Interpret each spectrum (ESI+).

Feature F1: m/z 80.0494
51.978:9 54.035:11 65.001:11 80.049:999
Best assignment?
Composition C5H6N+; not identified further. May be an in-source fragment. It comes off at 1232 s. CE 40.

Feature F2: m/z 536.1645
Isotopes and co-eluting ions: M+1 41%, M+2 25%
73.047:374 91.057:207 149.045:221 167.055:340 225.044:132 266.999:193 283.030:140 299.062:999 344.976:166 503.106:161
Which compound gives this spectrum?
Likely siloxane background ion. Confidence 0.95. It comes off at 1233 s. CE 40.

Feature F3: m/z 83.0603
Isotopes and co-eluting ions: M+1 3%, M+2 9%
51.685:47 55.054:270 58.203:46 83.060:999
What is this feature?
Composition C4H7N2+; not identified further. A better scan would help confirm this. It comes off at 1236 s. CE 40.

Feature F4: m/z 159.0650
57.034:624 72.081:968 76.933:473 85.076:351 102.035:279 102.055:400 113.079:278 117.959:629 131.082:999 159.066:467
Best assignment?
Ion formula probably C7H11O4+. Much of the strong signal is not assigned to this ion. The spectrum may be mixed. It comes off at 1236 s. CE 40.

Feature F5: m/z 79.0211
52.054:14 61.011:154 [C2H5S+ (loss of H2O)] 62.019:31 63.594:16 63.998:522 71.736:18 79.021:999 [C2H7OS+ precursor]
Annotation?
[M+H]+ of C2H6OS; best candidate, uncertain: Dimethyl sulfoxide, C[S+](C)[O-]. Confidence 0.65. It comes off at 1237 s. CE 40.
Chance of each structure for C2H6OS [M+H]+: Dimethyl sulfoxide, C[S+](C)[O-], p=65%; other, p=35%

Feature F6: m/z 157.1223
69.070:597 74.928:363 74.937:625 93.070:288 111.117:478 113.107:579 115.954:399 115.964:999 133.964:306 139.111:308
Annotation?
Neutral losses: H2O to 139.111, CH2O2 to 111.117. Fragments with one fitting formula: 139.111 C9H15O+, 113.107 C6H13N2+, 111.117 C8H15+, 69.070 C5H9+. The spectrum may be mixed. It comes off at 1238 s. CE 40.

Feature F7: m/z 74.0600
56.050:62 [C3H6N+ (loss of H2O)] 57.034:24 [C3H5O+ (loss of NH3)] 65.898:27 74.060:999 [C3H8NO+ precursor]
Best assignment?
Ion C3H8NO+, likely [M+H]+ of C3H7NO; structure open. Confidence 0.76. It comes off at 1238 s. CE 40.
Chance of each structure for C3H7NO [M+H]+: Propanamide, CCC(N)=O, p=18%; N-Methylacetamide, CNC(C)=O, p=10%; 2-aminoprop-2-en-1-ol, C=C(N)CO, p=10%; other, p=62%

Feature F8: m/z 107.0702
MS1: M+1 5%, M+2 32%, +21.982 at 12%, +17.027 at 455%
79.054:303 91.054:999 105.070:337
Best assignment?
Ion C4H11O3+, likely [M+H]+ of C4H10O3; structure open. It comes off at 1239 s. CE 40.

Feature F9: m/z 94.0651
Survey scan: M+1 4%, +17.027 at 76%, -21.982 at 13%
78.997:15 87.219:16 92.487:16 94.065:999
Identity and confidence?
Ion formula probably C6H8N+. This ion alone may not settle the call. It comes off at 1239 s. CE 40.

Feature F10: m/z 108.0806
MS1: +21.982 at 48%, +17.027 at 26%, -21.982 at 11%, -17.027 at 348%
80.049:92 [C5H6N+ (loss of C2H4)] 87.966:26 93.058:75 [C6H7N+•] 96.044:53 108.081:999 [C7H10N+ precursor]
What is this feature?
Ion C7H10N+, likely [M+H]+ of C7H9N; structure open. Confidence 0.86. It comes off at 1241 s. CE 40.
Chance of each structure for C7H9N [M+H]+: 3-ethylpyridine, CCc1cccnc1, p=22%; 2-ethylpyridine, CCc1ccccn1, p=10%; 4-Methylaniline, Cc1ccc(N)cc1, p=5%; 4-ethylpyridine, CCc1ccncc1, p=4%; o-Toluidine, Cc1ccccc1N, p=3%; other, p=56%

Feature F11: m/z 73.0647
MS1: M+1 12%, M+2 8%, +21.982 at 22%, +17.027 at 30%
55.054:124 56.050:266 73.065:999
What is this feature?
Ion C4H9O+, likely [M+H]+ of C4H8O; structure open. It comes off at 1242 s. CE 40.

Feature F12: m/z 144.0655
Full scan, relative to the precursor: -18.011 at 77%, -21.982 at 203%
60.911:129 70.065:138 [C4H8N+ (loss of C2H2O3)] 84.044:157 [C4H6NO+ (loss of C2H4O2)] 96.045:160 [C5H6NO+ (loss of CH4O2)] 98.060:315 [C5H8NO+ (loss of CH2O2)] 126.055:178 [C6H8NO2+ (loss of H2O)] 144.065:999 [C6H10NO3+ precursor]
Best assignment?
Ion C6H10NO3+, likely [M+H]+ of C6H9NO3; structure open. Confidence 0.78. It comes off at 1242 s. CE 40.

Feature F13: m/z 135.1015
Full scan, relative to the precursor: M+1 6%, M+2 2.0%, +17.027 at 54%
59.049:166 [C3H7O+ (loss of C3H8O2)] 73.065:999 [C4H9O+ (*CCOCC)] 79.054:94 83.883:107 89.060:161 [C4H9O2+ (loss of C2H6O)] 95.049:165 106.098:109 107.049:221 107.085:259 108.930:103
Identity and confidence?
[M+H]+ of C6H14O3, probably 2-(2-Ethoxyethoxy)ethanol, CCOCCOCCO. Likely class: Organooxygen compounds. A better scan would help confirm this. Confidence 0.75. It comes off at 1243 s. CE 40.
Chance of each structure for C6H14O3 [M+H]+: 2-(2-Ethoxyethoxy)ethanol, CCOCCOCCO, p=75%; other, p=25%

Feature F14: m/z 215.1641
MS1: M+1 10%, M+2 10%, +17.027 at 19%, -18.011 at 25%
57.070:105 [C4H9+] 82.042:100 108.981:132 109.101:201 [C8H13+] 120.869:99 121.028:208 127.112:999 [C8H15O+ (loss of C4H8O2)]
Which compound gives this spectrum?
Ion C12H23O3+, likely [M+H]+ of C12H22O3; structure open. Confidence 0.84. It comes off at 1245 s. CE 40.

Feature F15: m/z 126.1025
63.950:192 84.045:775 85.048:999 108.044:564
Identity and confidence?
Ion C6H12N3+, likely [M+H]+ of C6H11N3; structure open. The spectrum may be mixed. It comes off at 1245 s. CE 40.

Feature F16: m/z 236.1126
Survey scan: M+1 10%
78.081:95 83.949:98 89.059:107 [C4H9O2+] 124.898:100 159.065:999 [C7H11O4+ (loss of C2H7NO2)] 230.787:186 230.809:148
Which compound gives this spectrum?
[M+NH4]+ of C9H14O6; best candidate, uncertain: triacetin, CC(=O)OCC(COC(C)=O)OC(C)=O. Confidence 0.61. It comes off at 1245 s. CE 40.
Chance of each structure for C9H14O6 [M+NH4]+: triacetin, CC(=O)OCC(COC(C)=O)OC(C)=O, p=61%; other, p=39%

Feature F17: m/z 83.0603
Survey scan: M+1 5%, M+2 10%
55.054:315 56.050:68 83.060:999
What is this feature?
Ion C4H7N2+, likely [M+H]+ of C4H6N2; structure open. It comes off at 1246 s. CE 40.

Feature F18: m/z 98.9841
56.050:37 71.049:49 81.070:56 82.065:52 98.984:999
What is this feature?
Ion formula probably C2H4KO2+. May be an in-source fragment. It comes off at 1247 s. CE 40.

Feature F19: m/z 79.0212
61.011:133 [C2H5S+ (loss of H2O)] 62.019:31 62.990:20 [CH3OS+ (loss of CH4)] 63.998:508 73.824:15 79.021:999 [C2H7OS+ precursor]
What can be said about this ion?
[M+H]+ of C2H6OS; best candidate, uncertain: Dimethyl sulfoxide, C[S+](C)[O-]. Confidence 0.65. It comes off at 1248 s. CE 40.
Chance of each structure for C2H6OS [M+H]+: Dimethyl sulfoxide, C[S+](C)[O-], p=65%; other, p=35%

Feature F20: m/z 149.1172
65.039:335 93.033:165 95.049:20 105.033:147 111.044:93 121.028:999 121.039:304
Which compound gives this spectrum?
Ion formula probably C7H17O3+. The spectrum may be mixed. It comes off at 1248 s. CE 40.

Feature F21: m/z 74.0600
56.050:42 [C3H6N+ (loss of H2O)] 57.033:22 [C3H5O+ (loss of NH3)] 61.017:18 74.060:999 [C3H8NO+ precursor]
What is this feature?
Ion C3H8NO+, likely [M+H]+ of C3H7NO; structure open. Confidence 0.78. It comes off at 1249 s. CE 40.
Chance of each structure for C3H7NO [M+H]+: Propanamide, CCC(N)=O, p=18%; 2-aminoprop-2-en-1-ol, C=C(N)CO, p=10%; Aminoacetone, CC(=O)CN, p=9%; N-Methylacetamide, CNC(C)=O, p=9%; other, p=54%

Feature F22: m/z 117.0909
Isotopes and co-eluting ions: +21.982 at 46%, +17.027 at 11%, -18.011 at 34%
59.049:999 [C3H7O+ (loss of C3H6O)] 89.060:716 [C4H9O2+ (loss of C2H4)]
Identity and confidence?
Composition C6H13O2+; not identified further. A better scan would help confirm this. Confidence 0.98. It comes off at 1249 s. CE 40.

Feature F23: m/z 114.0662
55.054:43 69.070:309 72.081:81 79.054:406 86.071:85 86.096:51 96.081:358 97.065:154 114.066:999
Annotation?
Ion formula probably C4H8N3O+. This spectrum alone may not be enough to confirm it. The spectrum may be mixed. It comes off at 1250 s. CE 40.

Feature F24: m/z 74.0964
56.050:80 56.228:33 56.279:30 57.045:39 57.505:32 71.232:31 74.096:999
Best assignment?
Ion formula probably C4H12N+. The spectrum may be mixed. It comes off at 1251 s. CE 40.

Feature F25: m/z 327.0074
57.070:999 [C4H9+] 67.054:127 [C5H7+] 98.984:832 109.101:165 [C8H13+] 127.112:544 [C8H15O+] 174.992:126 226.216:43 230.065:35 233.036:40 251.001:35
Identity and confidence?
Ion formula probably C9H19Cl3O4P+. Confidence 0.62. The spectrum may be mixed. It comes off at 1253 s. CE 40.

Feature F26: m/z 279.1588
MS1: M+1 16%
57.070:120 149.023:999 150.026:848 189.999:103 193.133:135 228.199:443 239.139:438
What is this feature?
Ion C16H23O4+, likely [M+H]+ of C16H22O4; structure open. Much of the strong signal is not assigned to this ion. It comes off at 1253 s. CE 40.

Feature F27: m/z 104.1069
57.034:11 [C3H5O+ (loss of C2H9N)] 58.065:24 [C3H8N+ (loss of C2H6O)] 60.081:139 [C3H10N+ (loss of C2H4O)] 80.869:11 86.060:69 87.044:24 104.107:999 [C5H14NO+ precursor]
What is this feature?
[M]+ of C5H14NO; best candidate, uncertain: Choline, C[N+](C)(C)CCO. Confidence 0.65. The spectrum may be mixed. It comes off at 1254 s. CE 40.
Chance of each structure for C5H14NO [M]+: Choline, C[N+](C)(C)CCO, p=65%; other, p=35%

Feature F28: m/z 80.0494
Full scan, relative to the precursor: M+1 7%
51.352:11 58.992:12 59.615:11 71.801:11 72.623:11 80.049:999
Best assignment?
Composition C5H6N+; not identified further. A better scan would help confirm this. It comes off at 1254 s. CE 40.

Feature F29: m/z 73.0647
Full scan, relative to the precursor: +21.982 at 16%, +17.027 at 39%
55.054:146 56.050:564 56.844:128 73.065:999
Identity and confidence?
Composition C4H9O+; not identified further. May be an in-source fragment. It comes off at 1254 s. CE 40.

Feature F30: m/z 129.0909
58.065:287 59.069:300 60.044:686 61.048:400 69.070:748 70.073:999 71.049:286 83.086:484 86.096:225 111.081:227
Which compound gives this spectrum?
Neutral losses: CH2O2 to 83.086, C2H4O2 to 69.070. Fragments with one fitting formula: 111.081 C7H11O+, 83.086 C6H11+, 71.049 C4H7O+, 69.070 C5H9+, 60.044 C2H6NO+, 58.065 C3H8N+. The spectrum may be mixed. It comes off at 1254 s. CE 40.

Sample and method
Mass spectrometer: Thermo Q Exactive HF-X Orbitrap
Run details: run type: pooled QC; method: data-dependent MS/MS, positive mode; material: Brain; chromatography: HILIC; SeQuant ZIC- pHILIC (150 x 2.1mm,5um)
Project: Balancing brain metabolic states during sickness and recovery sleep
